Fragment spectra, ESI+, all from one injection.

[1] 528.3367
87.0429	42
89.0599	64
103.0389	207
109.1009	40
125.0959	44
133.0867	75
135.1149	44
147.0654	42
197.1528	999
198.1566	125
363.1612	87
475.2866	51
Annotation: Fragment formulas: 197.1528 C12H21O2+, 103.0389 C4H7O3+, 89.0599 C4H9O2+. Ion C24H50NO11+, likely [M+NH4]+ of C24H46O11; structure open. RT 309 s.

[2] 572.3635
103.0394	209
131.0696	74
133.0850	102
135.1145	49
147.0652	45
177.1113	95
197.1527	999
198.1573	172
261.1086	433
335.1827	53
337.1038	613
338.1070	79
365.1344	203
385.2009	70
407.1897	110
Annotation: The ion is C26H54NO12+. This scan alone may not settle the call. Much of the strong signal is not assigned to this ion. RT 311 s.

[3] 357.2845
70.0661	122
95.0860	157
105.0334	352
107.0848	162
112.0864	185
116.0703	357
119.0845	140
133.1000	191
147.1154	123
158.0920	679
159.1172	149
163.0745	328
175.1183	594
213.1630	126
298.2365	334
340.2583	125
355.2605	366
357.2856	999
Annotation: Precursor loses NH3 to 340.2583. Fragments: 175.1183 C6H15N4O2+, 158.0920 C6H12N3O2+. [M+H]+ of C18H36N4O3; probably Arg-C12:0, CCCCCCCCCCCC(=O)NC(CCCNC(=N)N)C(=O)O or a near isomer. Class: Carboxylic acids and derivatives. RT 312 s.
Structure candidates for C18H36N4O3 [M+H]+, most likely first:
0.33 Arg-C12:0, CCCCCCCCCCCC(=O)NC(CCCNC(=N)N)C(=O)O
0.67 other

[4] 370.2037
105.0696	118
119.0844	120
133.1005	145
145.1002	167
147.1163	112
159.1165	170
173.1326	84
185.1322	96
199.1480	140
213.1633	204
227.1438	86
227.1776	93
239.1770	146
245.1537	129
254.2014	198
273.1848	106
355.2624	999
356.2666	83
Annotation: The ion is C19H32NO4S+. This scan alone may not settle the call. RT 312 s.

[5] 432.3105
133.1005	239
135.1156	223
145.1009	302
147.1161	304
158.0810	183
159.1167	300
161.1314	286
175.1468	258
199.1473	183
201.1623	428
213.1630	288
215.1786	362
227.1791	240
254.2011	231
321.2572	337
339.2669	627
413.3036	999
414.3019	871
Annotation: Fragment formulas: 339.2669 C24H35O+, 321.2572 C24H33+, 215.1786 C16H23+, 201.1623 C15H21+. The ion is C26H42NO4+. Class: Steroids and steroid derivatives. RT 318 s.

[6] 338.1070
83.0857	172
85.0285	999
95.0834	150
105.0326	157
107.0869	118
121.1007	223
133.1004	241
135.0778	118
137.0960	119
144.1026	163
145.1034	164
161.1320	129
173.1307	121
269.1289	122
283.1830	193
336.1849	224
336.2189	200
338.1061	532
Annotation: [M+Na]+ of C18H18O5; best candidate, uncertain: Diethylene glycol dibenzoate, O=C(OCCOCCOC(=O)c1ccccc1)c1ccccc1. The selected precursor is its M+1 isotope peak. RT 319 s.

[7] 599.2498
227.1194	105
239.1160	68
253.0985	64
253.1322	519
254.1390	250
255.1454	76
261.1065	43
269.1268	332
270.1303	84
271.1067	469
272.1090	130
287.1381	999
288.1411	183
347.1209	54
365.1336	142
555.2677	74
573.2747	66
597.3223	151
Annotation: Best ion formula, uncertain: C33H35N4O7+. This scan alone may not settle the call. RT 322 s.
Structure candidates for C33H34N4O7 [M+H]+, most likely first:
0.12 C=CC1=C(C)C(=Cc2[nH]c(C(=O)c3[nH]c(C=C4NC(=O)C(C)=C4C=C)c(C)c3CCC(=O)O)c(CCC(=O)O)c2C)NC1=O
0.88 other

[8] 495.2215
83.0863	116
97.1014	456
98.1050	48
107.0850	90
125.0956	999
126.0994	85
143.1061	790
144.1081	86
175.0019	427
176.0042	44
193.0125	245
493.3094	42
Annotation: Formula candidates: C25H35O10+ 0.69. Under C25H35O10+: assigned ions: 193.0125 C9H5O5+, 143.1061 C8H15O2+, 125.0956 C8H13O+, 97.1014 C7H13+. RT 323 s.

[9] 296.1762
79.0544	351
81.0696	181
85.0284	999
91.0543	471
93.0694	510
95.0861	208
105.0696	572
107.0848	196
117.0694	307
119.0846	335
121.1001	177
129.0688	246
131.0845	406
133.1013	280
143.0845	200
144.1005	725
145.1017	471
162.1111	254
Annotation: Low-mass fragments fit 131.0845 C10H11+, 119.0846 C9H11+, 117.0694 C9H9+, 105.0696 C8H9+, 93.0694 C7H9+, 91.0543 C7H7+, 85.0284 C4H5O2+, 79.0544 C6H7+. RT 324 s.

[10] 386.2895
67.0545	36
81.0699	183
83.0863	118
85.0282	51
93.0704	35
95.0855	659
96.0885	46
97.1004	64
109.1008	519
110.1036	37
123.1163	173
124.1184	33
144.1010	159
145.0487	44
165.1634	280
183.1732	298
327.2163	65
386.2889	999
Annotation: Peaks explained: 183.1732 C12H23O+, 165.1634 C12H21+, 109.1008 C8H13+, 95.0855 C7H11+. Ion C21H40NO5+, likely [M+H]+ of C21H39NO5; structure open. RT 328 s.

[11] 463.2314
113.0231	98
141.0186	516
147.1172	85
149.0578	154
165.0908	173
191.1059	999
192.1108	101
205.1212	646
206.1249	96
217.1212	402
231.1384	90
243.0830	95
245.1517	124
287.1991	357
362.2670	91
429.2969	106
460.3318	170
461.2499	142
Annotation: Precursor loses C6H8O6 to 287.1991. Low-mass fragments fit 165.0908 C10H13O2+, 113.0231 C5H5O3+. RT 329 s.

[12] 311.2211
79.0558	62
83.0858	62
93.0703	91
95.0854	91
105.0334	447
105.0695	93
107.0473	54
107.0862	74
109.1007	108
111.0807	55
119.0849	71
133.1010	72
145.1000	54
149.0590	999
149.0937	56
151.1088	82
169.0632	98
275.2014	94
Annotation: Main product ions: 149.0590 C9H9O2+, 109.1007 C8H13+, 105.0695 C8H9+, 105.0334 C7H5O+, 95.0854 C7H11+, 93.0703 C7H9+. Best ion formula, uncertain: C18H31O4+. RT 329 s.

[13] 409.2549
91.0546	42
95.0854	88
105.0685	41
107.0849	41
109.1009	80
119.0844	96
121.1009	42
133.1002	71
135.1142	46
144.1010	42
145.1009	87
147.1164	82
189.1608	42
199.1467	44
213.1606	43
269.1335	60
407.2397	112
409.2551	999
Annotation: Low-mass fragments fit 147.1164 C11H15+, 145.1009 C11H13+, 133.1002 C10H13+, 121.1009 C9H13+, 119.0844 C9H11+, 109.1009 C8H13+, 95.0854 C7H11+, 91.0546 C7H7+. RT 333 s.

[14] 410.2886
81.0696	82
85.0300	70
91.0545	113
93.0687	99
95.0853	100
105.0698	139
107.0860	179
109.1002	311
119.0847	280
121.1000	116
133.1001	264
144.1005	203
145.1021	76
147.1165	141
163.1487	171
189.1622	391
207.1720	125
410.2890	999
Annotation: Fragments: 189.1622 C14H21+, 119.0847 C9H11+, 109.1002 C8H13+. Ion C23H40NO5+, likely [M+H]+ of C23H39NO5; structure open. RT 334 s.

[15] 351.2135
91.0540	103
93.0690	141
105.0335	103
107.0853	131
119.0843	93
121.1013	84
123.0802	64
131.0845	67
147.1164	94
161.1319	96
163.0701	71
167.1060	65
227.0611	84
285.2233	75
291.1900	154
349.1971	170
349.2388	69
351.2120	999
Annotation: Best ion formula, uncertain: C18H32NaO5+. This scan alone may not settle the call. RT 335 s.

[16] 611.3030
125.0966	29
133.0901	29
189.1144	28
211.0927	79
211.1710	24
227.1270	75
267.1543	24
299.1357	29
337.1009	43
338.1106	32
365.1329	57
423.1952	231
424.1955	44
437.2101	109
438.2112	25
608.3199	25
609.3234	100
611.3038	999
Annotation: The ion is C29H48NaO12+. This scan alone may not settle the call. RT 340 s.

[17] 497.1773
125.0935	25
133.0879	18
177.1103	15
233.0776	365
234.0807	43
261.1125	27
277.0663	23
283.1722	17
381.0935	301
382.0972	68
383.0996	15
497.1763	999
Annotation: Fragments: 381.0935 C19H18NaO7+, 261.1125 C15H17O4+, 233.0776 C11H14NaO4+. Ion C25H30NaO9+, likely [M+Na]+ of C25H30O9; structure open. Class: Benzene and substituted derivatives. RT 341 s.

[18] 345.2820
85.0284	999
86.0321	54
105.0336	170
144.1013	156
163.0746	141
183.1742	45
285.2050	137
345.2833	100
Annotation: Best ion formula, uncertain: C19H38NO4+. The selected precursor is its M+1 isotope peak. RT 343 s.

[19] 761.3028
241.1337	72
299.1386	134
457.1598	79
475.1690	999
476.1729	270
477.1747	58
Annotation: Fragment formulas: 475.1690 C23H27N2O9+, 457.1598 C23H25N2O8+, 299.1386 C17H19N2O3+. Tentatively C=CC1=C(C)C(=Cc2[nH]c(Cc3[nH]c(C=C4NC(=O)C(C)=C4C=C)c(C)c3CCC(=O)O)c(CCC(=O)OC3C(O)OC(C(=O)O)C(O)C3O)c2C)NC1=O or a related isomer (C39H44N4O12, [M+H]+). RT 343 s.
Structure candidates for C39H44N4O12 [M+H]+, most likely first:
0.22 Bilirubin glucuronide, C=CC1=C(C)C(=Cc2[nH]c(Cc3[nH]c(C=C4NC(=O)C(C)=C4C=C)c(C)c3CCC(=O)O)c(CCC(=O)OC3OC(C(=O)O)C(O)C(O)C3O)c2C)NC1=O
0.13 mono(glucosyluronic acid)bilirubin, C=CC1=C(C)C(=Cc2[nH]c(Cc3[nH]c(C=C4NC(=O)C(C)=C4C=C)c(C)c3CCC(=O)OC3OC(C(=O)O)C(O)C(O)C3O)c(CCC(=O)O)c2C)NC1=O
0.12 C=CC1=C(C)C(=Cc2[nH]c(Cc3[nH]c(C=C4NC(=O)C(C)=C4C=C)c(C)c3CCC(=O)O)c(CCC(=O)OC3C(O)OC(C(=O)O)C(O)C3O)c2C)NC1=O
0.04 C=CC1=C(C)C(=Cc2[nH]c(Cc3[nH]c(C=C4NC(=O)C(C)=C4C=C)c(C)c3CCC(=O)OC3C(O)C(O)OC(C(=O)O)C3O)c(CCC(=O)O)c2C)NC1=O
0.03 C=CC1=C(C)C(=Cc2[nH]c(Cc3[nH]c(C=C4NC(=O)C(C)=C4C=C)c(C)c3CCC(=O)O)c(CCC(=O)OC3C(O)C(O)OC(C(=O)O)C3O)c2C)NC1=O
0.46 other

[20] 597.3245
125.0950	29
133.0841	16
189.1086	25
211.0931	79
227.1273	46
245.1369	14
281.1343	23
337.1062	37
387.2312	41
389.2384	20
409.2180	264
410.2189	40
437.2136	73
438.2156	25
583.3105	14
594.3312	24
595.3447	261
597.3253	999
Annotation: Best ion formula, uncertain: C29H50NaO11+. RT 344 s.

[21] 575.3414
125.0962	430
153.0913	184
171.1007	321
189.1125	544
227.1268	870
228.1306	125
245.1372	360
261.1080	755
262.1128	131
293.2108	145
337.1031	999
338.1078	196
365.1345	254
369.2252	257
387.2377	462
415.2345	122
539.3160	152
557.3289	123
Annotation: Precursor loses H2O to 557.3289. Main product ions: 387.2377 C20H35O7+, 227.1268 C12H19O4+, 125.0962 C8H13O+. Best ion formula, uncertain: C29H51O11+. RT 346 s.

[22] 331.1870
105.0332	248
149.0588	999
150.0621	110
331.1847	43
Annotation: Peaks explained: 149.0588 C9H9O2+, 105.0332 C7H5O+. [M+Na]+ of C18H28O4; best candidate, uncertain: 2-(2-heptoxyethoxy)ethyl benzoate, CCCCCCCOCCOCCOC(=O)c1ccccc1. RT 348 s.
Structure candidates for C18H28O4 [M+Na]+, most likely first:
0.57 2-(2-heptoxyethoxy)ethyl benzoate, CCCCCCCOCCOCCOC(=O)c1ccccc1
0.43 other

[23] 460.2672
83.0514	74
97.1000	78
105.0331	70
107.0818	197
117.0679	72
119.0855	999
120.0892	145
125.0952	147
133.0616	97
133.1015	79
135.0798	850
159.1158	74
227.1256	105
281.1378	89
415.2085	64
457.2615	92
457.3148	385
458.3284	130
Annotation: Fragment formulas: 135.0798 C9H11O+, 125.0952 C8H13O+, 119.0855 C9H11+. Best ion formula, uncertain: C25H35N5NaO2+. RT 348 s.
Structure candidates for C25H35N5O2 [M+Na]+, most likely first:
0.24 N=C(N)c1ccc(OCCCC2CCN(CCCOc3ccc(C(=N)N)cc3)CC2)cc1
0.76 other

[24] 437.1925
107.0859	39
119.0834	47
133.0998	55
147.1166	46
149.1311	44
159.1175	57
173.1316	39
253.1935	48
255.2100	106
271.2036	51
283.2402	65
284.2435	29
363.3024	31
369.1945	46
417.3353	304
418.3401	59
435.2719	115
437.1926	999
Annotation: Best ion formula, uncertain: C24H30NaO6+. This scan alone may not settle the call. RT 349 s.

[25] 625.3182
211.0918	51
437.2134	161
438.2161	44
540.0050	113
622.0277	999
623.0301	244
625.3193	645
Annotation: Best ion formula, uncertain: C30H50NaO12+. This scan alone may not settle the call. Much of the strong signal is not assigned to this ion. RT 350 s.

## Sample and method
Source: Homo sapiens
MS platform: maXis
Study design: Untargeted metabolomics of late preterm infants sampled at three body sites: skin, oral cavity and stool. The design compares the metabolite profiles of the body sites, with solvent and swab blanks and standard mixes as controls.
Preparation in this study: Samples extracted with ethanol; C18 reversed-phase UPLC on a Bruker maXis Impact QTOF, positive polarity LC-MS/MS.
Material: feces
Method: C18 RP-UPLC maXis Impact positive mode
Clinical group: healthy late preterm infant
Tags: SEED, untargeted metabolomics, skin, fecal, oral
